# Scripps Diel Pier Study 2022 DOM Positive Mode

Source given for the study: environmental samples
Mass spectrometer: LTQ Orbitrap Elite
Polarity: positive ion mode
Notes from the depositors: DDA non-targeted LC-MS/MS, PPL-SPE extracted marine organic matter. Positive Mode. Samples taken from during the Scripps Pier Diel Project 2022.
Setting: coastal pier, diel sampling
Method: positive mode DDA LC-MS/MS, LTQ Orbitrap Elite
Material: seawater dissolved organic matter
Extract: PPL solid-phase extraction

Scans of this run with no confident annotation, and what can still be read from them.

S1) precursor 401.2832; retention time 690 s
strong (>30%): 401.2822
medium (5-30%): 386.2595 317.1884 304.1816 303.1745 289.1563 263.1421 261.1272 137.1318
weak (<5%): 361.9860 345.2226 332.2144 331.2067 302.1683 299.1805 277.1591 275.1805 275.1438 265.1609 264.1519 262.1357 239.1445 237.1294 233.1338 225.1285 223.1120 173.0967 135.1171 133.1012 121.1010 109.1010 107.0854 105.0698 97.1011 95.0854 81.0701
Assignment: Tentative formulas, best first: C29H37O+, score 0.80. Assuming C29H37O+: fragments: 317.1884 C23H25O+, 303.1745 C22H23O+, 289.1563 C21H21O+, 263.1421 C19H19O+, 261.1272 C19H17O+, 137.1318 C10H17+, 135.1171 C10H15+, 133.1012 C10H13+, 121.1010 C9H13+, 109.1010 C8H13+, 107.0854 C8H11+, 105.0698 C8H9+, 97.1011 C7H13+, 95.0854 C7H11+, 81.0701 C6H9+. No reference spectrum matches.

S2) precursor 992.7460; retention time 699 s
strong (>30%): 133.0852 [C6H13O3+] 89.0591 [C4H9O2+]
medium (5-30%): 177.1114 [C8H17O4+] 131.0705 [C6H11O3+] 130.0863 117.0906 [C6H13O2+] 107.0701 [C4H11O3+] 97.1009 [C7H13+] 87.0435 [C4H7O2+] 85.1003 [C6H13+] 83.0852 [C6H11+]
weak (<5%): 876.0270 724.7336 573.0780 533.2961 354.8725 291.0627 111.1166 [C8H15+]
Assignment: [M+NH4]+ of C50H102O17; a weak lead is CCCCCCCCCCCCCCCCCCOCCOCCOCCOCCOCCOCCOCCOCCOCCOCCOCCOCCOCCOCCOCCOCCO or something close to it. (p = 0.51).
Possible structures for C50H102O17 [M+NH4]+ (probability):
CCCCCCCCCCCCCCCCCCOCCOCCOCCOCCOCCOCCOCCOCCOCCOCCOCCOCCOCCOCCOCCOCCO: 51%
CC(C)CCCCCCCCCCCCCCCOCCOCCOCCOCCOCCOCCOCCOCCOCCOCCOCCOCCOCCOCCOCCOCCO: 4%
not listed: 45%

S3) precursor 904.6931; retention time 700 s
strong (>30%): 133.0853 [C6H13O3+] 89.0592 [C4H9O2+]
medium (5-30%): 177.1114 [C8H17O4+] 131.0696 [C6H11O3+] 130.0858 117.0905 [C6H13O2+] 107.0697 [C4H11O3+] 97.1006 [C7H13+] 87.0436 [C4H7O2+] 85.1007 [C6H13+]
weak (<5%): 111.1163 [C8H15+] 99.1162 83.0849 [C6H11+] 71.0850 57.0695
Assignment: Ion C46H98NO15+, likely [M+NH4]+ of C46H94O15; structure open. Likely class: Organooxygen compounds. (p = 0.87).
Possible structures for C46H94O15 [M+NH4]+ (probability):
CCCCCCCCCCCCCCCCCCOCCOCCOCCOCCOCCOCCOCCOCCOCCOCCOCCOCCOCCOCCO: 48%
not listed: 52%

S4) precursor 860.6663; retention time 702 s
strong (>30%): 133.0855 [C6H13O3+] 89.0592 [C4H9O2+]
medium (5-30%): 177.1118 [C8H17O4+] 131.0695 [C6H11O3+] 130.0860 117.0907 [C6H13O2+] 97.1007 [C7H13+] 87.0436 [C4H7O2+] 85.1007 [C6H13+]
weak (<5%): 151.0960 111.1163 [C8H15+] 107.0698 [C4H11O3+] 83.0852 [C6H11+] 71.0852
Assignment: [M+NH4]+ of C44H90O14; a weak lead is CCCCCCCCCCCCCCCCCCOCCOCCOCCOCCOCCOCCOCCOCCOCCOCCOCCOCCOCCO or something close to it. (p = 0.59).
Possible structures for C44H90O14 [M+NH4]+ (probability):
CCCCCCCCCCCCCCCCCCOCCOCCOCCOCCOCCOCCOCCOCCOCCOCCOCCOCCOCCO: 59%
not listed: 41%

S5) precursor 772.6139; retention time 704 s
strong (>30%): 133.0853 [C6H13O3+] 89.0592 [C4H9O2+]
medium (5-30%): 177.1114 [C8H17O4+] 130.0857 117.0904 [C6H13O2+] 111.1162 [C8H15+] 107.0696 [C4H11O3+] 97.1006 [C7H13+] 87.0436 [C4H7O2+] 85.1006 [C6H13+] 83.0851 [C6H11+] 73.0644 [C4H9O+] 71.0851 [C5H11+] 57.0695 [C4H9+]
weak (<5%): 131.0701 99.1164 [C7H15+]
Assignment: [M+NH4]+ of C40H82O12; a weak lead is CCCCCCCCCCCCCCCCCCOCCOCCOCCOCCOCCOCCOCCOCCOCCOCCOCCO or something close to it. Likely class: Organooxygen compounds. (p = 0.57).
Possible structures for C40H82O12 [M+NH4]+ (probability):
CCCCCCCCCCCCCCCCCCOCCOCCOCCOCCOCCOCCOCCOCCOCCOCCOCCO: 57%
not listed: 43%

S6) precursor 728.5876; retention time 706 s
strong (>30%): 133.0853 89.0591
medium (5-30%): 177.1115 130.0858 117.0903 [C6H13O2+] 111.1160 [C8H15+] 107.0694 [C4H11O3+] 97.1003 [C7H13+] 87.0437 [C4H7O2+] 85.1006 [C6H13+] 83.0849 [C6H11+] 73.0643 [C4H9O+] 71.0850 [C5H11+] 57.0693 [C4H9+]
weak (<5%): 207.9754 175.0958 131.0693 99.1165
Assignment: [M+NH4]+ of C38H78O11; a weak lead is CCCCCCCCCCCCCCCCCCOCCOCCOCCOCCOCCOCCOCCOCCOCCOCCO or something close to it. Likely class: Organooxygen compounds. (p = 0.68).
Possible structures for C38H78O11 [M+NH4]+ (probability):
CCCCCCCCCCCCCCCCCCOCCOCCOCCOCCOCCOCCOCCOCCOCCOCCO: 68%
not listed: 32%

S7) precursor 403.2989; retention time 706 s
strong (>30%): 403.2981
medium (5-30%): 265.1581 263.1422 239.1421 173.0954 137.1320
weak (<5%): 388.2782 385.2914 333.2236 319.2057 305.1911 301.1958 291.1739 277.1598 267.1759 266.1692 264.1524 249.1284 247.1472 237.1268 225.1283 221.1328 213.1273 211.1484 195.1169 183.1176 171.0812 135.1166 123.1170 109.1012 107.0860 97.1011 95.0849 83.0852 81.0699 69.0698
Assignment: Tentative formulas, best first: C29H39O+, score 0.89. Assuming C29H39O+: main product ions: 319.2057 C23H27O+, 291.1739 C21H23O+, 265.1581 C19H21O+, 263.1422 C19H19O+, 247.1472 C19H19+, 239.1421 C17H19O+, 237.1268 C17H17O+, 213.1273 C15H17O+, 195.1169 C15H15+, 173.0954 C12H13O+, 137.1320 C10H17+, 135.1166 C10H15+, 123.1170 C9H15+, 109.1012 C8H13+, 107.0860 C8H11+, 97.1011 C7H13+, 95.0849 C7H11+, 83.0852 C6H11+, 81.0699 C6H9+, 69.0698 C5H9+. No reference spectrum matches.

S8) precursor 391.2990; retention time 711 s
strong (>30%): 391.2973 [precursor] 267.1736 [C19H23O+ (loss of C9H16)] 173.0956 [C12H13O+]
medium (5-30%): 266.1652 265.1584 [C19H21O+ (loss of C9H18)] 171.0798 [C12H11O+] 123.1162 [C9H15+] 69.0695 [C5H9+]
weak (<5%): 384.0007 321.2209 [C23H29O+ (loss of C5H10)] 225.1279 213.1272 [C15H17O+ (loss of C13H22)] 187.1102 [C13H15O+] 83.0851 [C6H11+]
Assignment: Best ion formula, uncertain: C28H39O+. (p = 0.81)
